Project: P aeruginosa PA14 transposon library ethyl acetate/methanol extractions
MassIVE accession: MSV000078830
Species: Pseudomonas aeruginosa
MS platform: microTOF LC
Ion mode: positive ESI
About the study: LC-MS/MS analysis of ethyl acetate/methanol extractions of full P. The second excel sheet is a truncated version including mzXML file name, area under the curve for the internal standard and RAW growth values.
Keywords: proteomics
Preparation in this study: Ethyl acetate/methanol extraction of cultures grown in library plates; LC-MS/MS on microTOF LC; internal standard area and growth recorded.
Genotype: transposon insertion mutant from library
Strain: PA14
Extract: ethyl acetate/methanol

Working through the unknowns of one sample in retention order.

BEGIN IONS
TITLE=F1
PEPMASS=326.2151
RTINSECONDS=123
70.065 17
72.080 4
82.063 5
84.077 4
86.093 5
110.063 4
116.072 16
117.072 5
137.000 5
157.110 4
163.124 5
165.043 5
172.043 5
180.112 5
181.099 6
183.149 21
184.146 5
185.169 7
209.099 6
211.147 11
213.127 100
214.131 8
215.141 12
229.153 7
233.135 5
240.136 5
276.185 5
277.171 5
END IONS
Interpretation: Tentative composition C21H28NO2+. A better scan would help confirm this. Estimated probability 0.71.
Peak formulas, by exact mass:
  70.065 C4H8N+
  72.080 C4H10N+
  116.072 C5H10NO2+
  117.072 C9H9+
  181.099 C14H13+
  211.147 C16H19+
  213.127 C15H17O+
  215.141 C15H19O+
  233.135 C18H17+ loss of C3H11NO2
  240.136 C16H18NO+ loss of C5H10O

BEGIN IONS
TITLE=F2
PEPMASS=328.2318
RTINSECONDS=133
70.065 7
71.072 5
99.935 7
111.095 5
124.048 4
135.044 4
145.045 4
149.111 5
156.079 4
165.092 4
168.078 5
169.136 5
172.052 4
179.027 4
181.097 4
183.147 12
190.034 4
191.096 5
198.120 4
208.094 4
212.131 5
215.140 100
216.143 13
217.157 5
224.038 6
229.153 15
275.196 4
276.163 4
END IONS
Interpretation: Tentative composition C14H34NO7+. The call may need more than this one scan. Much of the strong signal is not assigned to this ion.

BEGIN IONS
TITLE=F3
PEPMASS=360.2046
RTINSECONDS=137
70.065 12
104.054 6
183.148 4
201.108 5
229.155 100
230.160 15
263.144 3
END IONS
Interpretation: Tentative composition C17H30NO7+. The call may need more than this one scan. Much of the strong signal is not assigned to this ion.

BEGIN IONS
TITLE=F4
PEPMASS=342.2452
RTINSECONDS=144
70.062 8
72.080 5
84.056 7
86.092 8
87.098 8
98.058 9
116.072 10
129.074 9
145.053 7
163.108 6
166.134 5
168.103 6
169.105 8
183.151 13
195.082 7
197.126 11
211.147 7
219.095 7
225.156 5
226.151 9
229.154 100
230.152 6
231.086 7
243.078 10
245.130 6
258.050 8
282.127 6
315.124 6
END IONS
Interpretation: Tentative composition C22H32NO2+. A better scan would help confirm this. Much of the strong signal is not assigned to this ion.

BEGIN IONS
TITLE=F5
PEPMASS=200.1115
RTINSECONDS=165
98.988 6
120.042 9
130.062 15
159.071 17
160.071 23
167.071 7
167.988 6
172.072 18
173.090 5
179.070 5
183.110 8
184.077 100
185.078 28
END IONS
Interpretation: Probably not a sample metabolite as such: calcium adduct ion, CaC9H20O2+. Estimated probability 0.57.

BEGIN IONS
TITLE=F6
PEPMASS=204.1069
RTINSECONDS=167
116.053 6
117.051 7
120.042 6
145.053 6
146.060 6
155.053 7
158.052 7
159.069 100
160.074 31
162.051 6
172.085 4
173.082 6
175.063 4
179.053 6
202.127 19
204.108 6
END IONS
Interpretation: Probably not a sample metabolite as such: calcium adduct ion, CaC11H18N+. A better scan would help confirm this. Estimated probability 0.64.

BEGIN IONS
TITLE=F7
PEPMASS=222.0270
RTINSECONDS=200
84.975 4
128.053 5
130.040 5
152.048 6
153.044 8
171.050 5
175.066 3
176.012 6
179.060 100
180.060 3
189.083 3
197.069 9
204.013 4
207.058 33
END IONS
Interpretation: Probably not a sample metabolite as such: calcium adduct ion, CaC9H12NOS+. A better scan would help confirm this. Estimated probability 0.67.

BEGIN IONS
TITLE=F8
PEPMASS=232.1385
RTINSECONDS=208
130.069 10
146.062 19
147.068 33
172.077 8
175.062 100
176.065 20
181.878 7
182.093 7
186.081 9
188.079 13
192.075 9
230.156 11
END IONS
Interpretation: Probably not a sample metabolite as such: calcium adduct ion, CaC13H22N+. A better scan would help confirm this. Estimated probability 0.53.
